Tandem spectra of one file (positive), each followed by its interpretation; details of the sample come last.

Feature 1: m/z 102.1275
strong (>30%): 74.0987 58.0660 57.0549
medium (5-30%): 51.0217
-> C6H16N+; most likely C6H15N as [M+H]+. No structure assigned. It comes off at 287 s.

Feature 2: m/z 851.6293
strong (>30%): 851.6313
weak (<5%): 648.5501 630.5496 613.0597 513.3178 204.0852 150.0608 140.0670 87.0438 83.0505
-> Neutral losses: C8H13NO5 to 648.5501. Low-mass fragments fit 87.0438 C4H7O2+, 83.0505 C5H7O+. Formula: undetermined. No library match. It comes off at 288 s.

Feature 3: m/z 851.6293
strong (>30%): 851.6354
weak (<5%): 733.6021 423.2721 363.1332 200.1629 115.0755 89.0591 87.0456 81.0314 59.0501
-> Low-mass fragments fit 89.0591 C4H9O2+, 59.0501 C3H7O+. Possible markers: 89.0591 (polyethylene glycol unit). Formula: undetermined. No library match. It comes off at 290 s.

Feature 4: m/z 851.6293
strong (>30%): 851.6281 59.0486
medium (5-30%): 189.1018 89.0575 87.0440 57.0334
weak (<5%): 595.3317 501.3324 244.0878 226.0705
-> Low-mass fragments fit 87.0440 C4H7O2+, 59.0486 C3H7O+, 57.0334 C3H5O+. Formula: undetermined. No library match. It comes off at 291 s.

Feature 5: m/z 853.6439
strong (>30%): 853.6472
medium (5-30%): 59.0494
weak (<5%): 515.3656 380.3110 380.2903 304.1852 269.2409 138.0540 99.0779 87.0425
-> Low-mass fragments fit 87.0425 C4H7O2+, 59.0494 C3H7O+. Formula: undetermined. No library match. It comes off at 292 s.

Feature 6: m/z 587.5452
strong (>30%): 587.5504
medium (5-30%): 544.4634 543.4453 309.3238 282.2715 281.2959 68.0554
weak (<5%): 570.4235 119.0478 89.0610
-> The ion is C36H72N2NaO2+. This ion alone may not settle the call. It comes off at 294 s.

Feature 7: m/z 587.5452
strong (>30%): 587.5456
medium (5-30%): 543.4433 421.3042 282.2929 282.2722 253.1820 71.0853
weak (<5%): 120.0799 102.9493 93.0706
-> The ion is C36H72N2NaO2+. This ion alone may not settle the call. It comes off at 294 s.

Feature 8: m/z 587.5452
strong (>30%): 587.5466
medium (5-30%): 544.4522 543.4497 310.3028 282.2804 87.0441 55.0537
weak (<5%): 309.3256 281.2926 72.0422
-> The ion is C36H72N2NaO2+. This ion alone may not settle the call. It comes off at 295 s.

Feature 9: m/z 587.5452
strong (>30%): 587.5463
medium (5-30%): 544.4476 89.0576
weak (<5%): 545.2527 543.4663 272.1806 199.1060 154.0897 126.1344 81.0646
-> The ion is C36H72N2NaO2+. This ion alone may not settle the call. It comes off at 296 s.

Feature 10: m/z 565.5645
strong (>30%): 310.3092 [C20H40NO+] 282.2766 [C18H36NO+]
medium (5-30%): 311.3109 309.3235 [C20H41N2+] 283.2795 281.2936 [C18H37N2+] 85.1017 [C6H13+] 61.0762 [C2H9N2+]
weak (<5%): 312.3275 57.0696
-> Likely N-[2-(hexadecanoylamino)ethyl]octadecanamide, CCCCCCCCCCCCCCCCCC(=O)NCCNC(=O)CCCCCCCCCCCCCCC or a close isomer (C36H72N2O2, [M+H]+). (p = 0.71). It comes off at 296 s.
Candidates for C36H72N2O2 [M+H]+, with the chance of each: 0.71 N-[2-(hexadecanoylamino)ethyl]octadecanamide, CCCCCCCCCCCCCCCCCC(=O)NCCNC(=O)CCCCCCCCCCCCCCC; 0.29 other

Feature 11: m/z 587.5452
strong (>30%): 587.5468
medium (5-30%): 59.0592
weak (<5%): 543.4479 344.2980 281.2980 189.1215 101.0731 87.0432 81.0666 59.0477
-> The ion is C36H72N2NaO2+. This ion alone may not settle the call. It comes off at 297 s.

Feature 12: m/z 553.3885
strong (>30%): 313.1781 [C15H30NaO3S+]
medium (5-30%): 456.4171 400.4168 314.2030 314.1793 287.2367 206.1951 89.0579 87.0431 [C4H7O2+] 57.0703 [C4H9+]
-> Tentative composition C30H58NaO5S+. This scan alone may not settle the call. (p = 0.69). It comes off at 298 s.
Candidates for C30H58O5S [M+Na]+, with the chance of each: 0.24 Didodecyl 3,3'-sulphinylbispropionate, CCCCCCCCCCCCOC(=O)CC[S+]([O-])CCC(=O)OCCCCCCCCCCCC; 0.76 other

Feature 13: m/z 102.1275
strong (>30%): 58.0653 [C3H8N+]
medium (5-30%): 51.0229 50.0150
weak (<5%): 60.0038
-> Likely Triethylamine, CCN(CC)CC (C6H15N, [M+H]+). Class: Organonitrogen compounds. (p = 0.76). It comes off at 298 s.
Candidates for C6H15N [M+H]+, with the chance of each: 0.76 Triethylamine, CCN(CC)CC; 0.24 other

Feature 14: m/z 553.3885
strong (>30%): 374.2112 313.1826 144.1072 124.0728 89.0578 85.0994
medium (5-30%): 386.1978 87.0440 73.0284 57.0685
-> Tentative composition C30H58NaO5S+. This scan alone may not settle the call. It comes off at 299 s.

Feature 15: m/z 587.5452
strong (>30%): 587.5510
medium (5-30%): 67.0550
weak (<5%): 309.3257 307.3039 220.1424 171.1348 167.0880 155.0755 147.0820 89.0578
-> The ion is C36H72N2NaO2+. This ion alone may not settle the call. It comes off at 300 s.

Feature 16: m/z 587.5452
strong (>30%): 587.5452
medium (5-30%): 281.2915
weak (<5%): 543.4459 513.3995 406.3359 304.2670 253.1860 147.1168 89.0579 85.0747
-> The ion is C36H72N2NaO2+. This ion alone may not settle the call. It comes off at 301 s.

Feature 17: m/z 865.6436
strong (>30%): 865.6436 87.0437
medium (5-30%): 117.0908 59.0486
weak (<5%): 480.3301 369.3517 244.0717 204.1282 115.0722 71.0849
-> Low-mass fragments fit 87.0437 C4H7O2+, 71.0849 C5H11+, 59.0486 C3H7O+. Formula: undetermined. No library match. It comes off at 301 s.

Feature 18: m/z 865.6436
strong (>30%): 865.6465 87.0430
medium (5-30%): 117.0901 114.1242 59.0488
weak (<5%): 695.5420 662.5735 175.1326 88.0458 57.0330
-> Low-mass fragments fit 87.0430 C4H7O2+, 59.0488 C3H7O+, 57.0330 C3H5O+. Formula: undetermined. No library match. It comes off at 302 s.

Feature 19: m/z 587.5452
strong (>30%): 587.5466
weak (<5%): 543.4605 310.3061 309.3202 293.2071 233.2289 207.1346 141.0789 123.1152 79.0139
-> The ion is C36H72N2NaO2+. This ion alone may not settle the call. It comes off at 305 s.

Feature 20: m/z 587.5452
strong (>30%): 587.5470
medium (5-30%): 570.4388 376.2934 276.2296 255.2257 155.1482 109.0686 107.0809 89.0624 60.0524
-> The ion is C36H72N2NaO2+. This ion alone may not settle the call. It comes off at 307 s.

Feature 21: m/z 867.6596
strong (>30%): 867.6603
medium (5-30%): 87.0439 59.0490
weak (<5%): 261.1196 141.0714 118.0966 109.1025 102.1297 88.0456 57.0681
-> Low-mass fragments fit 118.0966 C4H12N3O+, 109.1025 C8H13+, 87.0439 C4H7O2+, 59.0490 C3H7O+. Formula: undetermined. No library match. It comes off at 309 s.

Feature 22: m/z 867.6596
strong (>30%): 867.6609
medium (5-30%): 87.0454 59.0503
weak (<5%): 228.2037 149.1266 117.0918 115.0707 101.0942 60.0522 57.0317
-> Low-mass fragments fit 117.0918 C6H13O2+, 87.0454 C4H7O2+, 59.0503 C3H7O+. Formula: undetermined. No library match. It comes off at 311 s.

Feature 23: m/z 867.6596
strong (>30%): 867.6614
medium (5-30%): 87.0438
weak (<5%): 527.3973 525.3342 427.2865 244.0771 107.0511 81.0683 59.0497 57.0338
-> Low-mass fragments fit 87.0438 C4H7O2+, 59.0497 C3H7O+, 57.0338 C3H5O+. Formula: undetermined. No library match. It comes off at 311 s.

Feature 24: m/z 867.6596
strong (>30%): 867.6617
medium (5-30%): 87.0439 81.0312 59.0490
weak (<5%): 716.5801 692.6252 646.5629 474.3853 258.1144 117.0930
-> Low-mass fragments fit 87.0439 C4H7O2+, 59.0490 C3H7O+. Formula: undetermined. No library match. It comes off at 314 s.

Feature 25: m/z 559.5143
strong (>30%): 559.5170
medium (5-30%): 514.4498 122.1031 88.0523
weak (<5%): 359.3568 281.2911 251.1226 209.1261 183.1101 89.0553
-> The ion is C34H68N2NaO2+. This ion alone may not settle the call. It comes off at 316 s.

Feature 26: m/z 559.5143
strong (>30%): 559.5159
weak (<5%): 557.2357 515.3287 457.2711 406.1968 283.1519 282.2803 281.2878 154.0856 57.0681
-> The ion is C34H68N2NaO2+. This ion alone may not settle the call. It comes off at 317 s.

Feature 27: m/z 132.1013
strong (>30%): 73.0282 [C3H5O2+] 58.0651 [C3H8N+]
medium (5-30%): 80.0512 74.0325 66.0448 60.0826 56.0482 [C3H6N+]
-> Tentatively Beta-alanine betaine, C[N+](C)(C)CCC(=O)[O-] or a related isomer (C6H13NO2, [M+H]+). Class: Organonitrogen compounds. (p = 0.70). It comes off at 320 s.
Candidates for C6H13NO2 [M+H]+, with the chance of each: 0.70 Beta-alanine betaine, C[N+](C)(C)CCC(=O)[O-]; 0.30 other

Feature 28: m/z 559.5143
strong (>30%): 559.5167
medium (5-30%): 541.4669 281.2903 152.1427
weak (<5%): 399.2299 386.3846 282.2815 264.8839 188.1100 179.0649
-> Tentative composition C34H68N2NaO2+. This ion alone may not settle the call. It comes off at 320 s.

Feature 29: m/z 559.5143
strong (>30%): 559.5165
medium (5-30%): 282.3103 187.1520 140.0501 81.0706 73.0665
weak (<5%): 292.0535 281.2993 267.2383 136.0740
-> The ion is C34H68N2NaO2+. This ion alone may not settle the call. It comes off at 321 s.

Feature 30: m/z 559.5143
strong (>30%): 559.5150 [C34H68N2NaO2+ precursor]
medium (5-30%): 112.0699 87.0432 [C4H7O2+] 71.0861 [C5H11+]
weak (<5%): 445.4345 [C29H58NaO+] 281.2872 269.2463 [C17H33O2+] 159.1251 140.0633 124.0455
-> Tentatively N-[2-(hexadecanoylamino)ethyl]hexadecanamide, CCCCCCCCCCCCCCCC(=O)NCCNC(=O)CCCCCCCCCCCCCCC or a related isomer (C34H68N2O2, [M+Na]+). Class: Fatty Acyls. This ion alone may not settle the call. (p = 0.60). It comes off at 322 s.

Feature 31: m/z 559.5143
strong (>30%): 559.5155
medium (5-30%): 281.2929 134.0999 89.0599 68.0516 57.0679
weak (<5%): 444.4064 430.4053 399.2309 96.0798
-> The ion is C34H68N2NaO2+. This ion alone may not settle the call. It comes off at 322 s.

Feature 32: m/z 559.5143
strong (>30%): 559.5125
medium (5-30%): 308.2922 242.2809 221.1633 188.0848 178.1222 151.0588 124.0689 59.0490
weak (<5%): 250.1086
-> Tentative composition C34H68N2NaO2+. This ion alone may not settle the call. It comes off at 323 s.

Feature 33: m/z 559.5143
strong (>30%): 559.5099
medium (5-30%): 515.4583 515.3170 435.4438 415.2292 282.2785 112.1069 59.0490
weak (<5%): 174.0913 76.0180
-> Low-mass fragments fit 59.0490 C3H7O+. Formula: undetermined. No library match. It comes off at 325 s.

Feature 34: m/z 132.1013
strong (>30%): 73.0289 [C3H5O2+] 62.9285 58.0649 [C3H8N+ dimethyliminium]
medium (5-30%): 91.0507 78.0407 64.9249 60.0796 [C3H10N+ protonated trimethylamine] 59.0726
-> Likely Beta-alanine betaine, C[N+](C)(C)CCC(=O)[O-] or a close isomer (C6H13NO2, [M+H]+). Class: Organonitrogen compounds. (p = 0.74). It comes off at 331 s.
Candidates for C6H13NO2 [M+H]+, with the chance of each: 0.74 Beta-alanine betaine, C[N+](C)(C)CCC(=O)[O-]; 0.26 other

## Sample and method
Organism listed for the study: Marine sponges, algae and tunicates
Study design: The study prioritised one sponge extract containing a new alkaloid family.
Extract: n-BuOH partition of EtOH extract
Method: UPLC-QTOF MS/MS, Agilent 6545
Material: marine sponge n-BuOH extract
Dataset: Marine Specimens Lab
Repository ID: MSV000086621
